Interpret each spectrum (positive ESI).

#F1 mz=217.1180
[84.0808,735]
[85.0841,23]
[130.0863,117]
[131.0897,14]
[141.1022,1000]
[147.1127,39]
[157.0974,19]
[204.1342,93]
C9H17N2O4+; most likely C9H16N2O4 as [M+H]+. No structure assigned. Class: Carboxylic acids and derivatives. Confidence 0.90.
Peaks:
84.0808 = C5H10N+
130.0863 = C6H12NO2+ loss of C3H5NO2
141.1022 = C7H13N2O+ loss of C2H4O3

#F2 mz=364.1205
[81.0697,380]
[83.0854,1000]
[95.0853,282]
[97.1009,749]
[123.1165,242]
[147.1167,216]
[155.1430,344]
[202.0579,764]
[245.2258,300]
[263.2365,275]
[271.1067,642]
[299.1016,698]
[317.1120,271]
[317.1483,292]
By mass alone: 147.1167 C11H15+, 123.1165 C9H15+, 97.1009 C7H13+, 95.0853 C7H11+, 83.0854 C6H11+, 81.0697 C6H9+.

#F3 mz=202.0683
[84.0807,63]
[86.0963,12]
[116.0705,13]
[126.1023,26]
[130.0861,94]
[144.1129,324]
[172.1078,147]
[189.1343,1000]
Not annotated.
